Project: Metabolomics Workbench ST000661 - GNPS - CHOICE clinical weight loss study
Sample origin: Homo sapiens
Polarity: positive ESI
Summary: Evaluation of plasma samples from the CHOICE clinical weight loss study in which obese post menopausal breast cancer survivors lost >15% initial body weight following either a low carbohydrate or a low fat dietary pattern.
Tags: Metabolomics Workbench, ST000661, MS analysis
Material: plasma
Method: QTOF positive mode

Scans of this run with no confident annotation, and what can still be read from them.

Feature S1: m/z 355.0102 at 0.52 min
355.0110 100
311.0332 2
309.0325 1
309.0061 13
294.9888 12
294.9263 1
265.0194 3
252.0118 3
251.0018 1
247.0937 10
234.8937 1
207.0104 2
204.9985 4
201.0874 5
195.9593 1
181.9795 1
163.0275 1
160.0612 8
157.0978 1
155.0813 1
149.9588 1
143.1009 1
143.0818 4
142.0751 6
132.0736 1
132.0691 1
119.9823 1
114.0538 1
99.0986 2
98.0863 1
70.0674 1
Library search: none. No formula scored well. Mass differences fit CH2O2 to 309.0061. Fragments with one fitting formula: 143.0818 C6H11N2O2+.

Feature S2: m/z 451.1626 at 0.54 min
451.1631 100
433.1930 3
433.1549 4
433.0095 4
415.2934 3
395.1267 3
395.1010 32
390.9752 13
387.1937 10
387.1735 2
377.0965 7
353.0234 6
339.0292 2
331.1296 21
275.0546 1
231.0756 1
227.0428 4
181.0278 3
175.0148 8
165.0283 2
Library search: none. No formula scored well. Mass differences fit H2O to 433.1549, C4H8 to 395.1010.

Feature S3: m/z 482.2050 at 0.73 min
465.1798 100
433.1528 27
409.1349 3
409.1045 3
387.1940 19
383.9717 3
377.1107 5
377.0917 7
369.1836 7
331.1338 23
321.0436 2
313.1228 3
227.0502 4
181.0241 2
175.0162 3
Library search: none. No formula scored well. Mass differences fit NH3 to 465.1798.

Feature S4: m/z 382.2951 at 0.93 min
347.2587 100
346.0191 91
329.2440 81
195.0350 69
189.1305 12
Composition C22H40NO4+; not identified further.

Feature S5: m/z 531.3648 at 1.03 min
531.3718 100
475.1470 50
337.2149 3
Best ion formula, uncertain: C32H51O6+. A better scan would help confirm this.

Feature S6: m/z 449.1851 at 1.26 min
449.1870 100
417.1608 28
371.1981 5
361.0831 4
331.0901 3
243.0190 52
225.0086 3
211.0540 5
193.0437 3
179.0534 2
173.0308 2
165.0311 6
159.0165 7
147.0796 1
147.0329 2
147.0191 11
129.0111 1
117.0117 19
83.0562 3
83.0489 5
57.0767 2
Best ion formula, uncertain: C20H35O7P2+. Confidence 0.58.
Peak formulas, by exact mass: 449.1870 = C20H35O7P2+ precursor; 417.1608 = C19H31O6P2+ (loss of CH4O); 243.0190 = C6H13O6P2+; 225.0086 = C6H11O5P2+; 165.0311 = C5H10O4P+; 147.0329 = C2H13O3P2+; 83.0489 = C5H7O+

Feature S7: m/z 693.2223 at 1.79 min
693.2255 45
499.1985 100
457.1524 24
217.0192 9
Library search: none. Tentative formulas, best first: C21H45N2O21S+ (94% of fragment height).

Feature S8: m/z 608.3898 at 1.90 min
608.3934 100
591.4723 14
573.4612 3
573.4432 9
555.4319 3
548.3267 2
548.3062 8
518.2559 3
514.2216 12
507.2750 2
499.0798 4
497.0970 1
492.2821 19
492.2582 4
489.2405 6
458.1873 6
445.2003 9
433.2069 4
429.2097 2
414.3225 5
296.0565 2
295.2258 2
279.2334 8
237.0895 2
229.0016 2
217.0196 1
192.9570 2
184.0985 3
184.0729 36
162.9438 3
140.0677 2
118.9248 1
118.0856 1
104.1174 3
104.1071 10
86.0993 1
Best ion formula, uncertain: C30H59NO9P+.
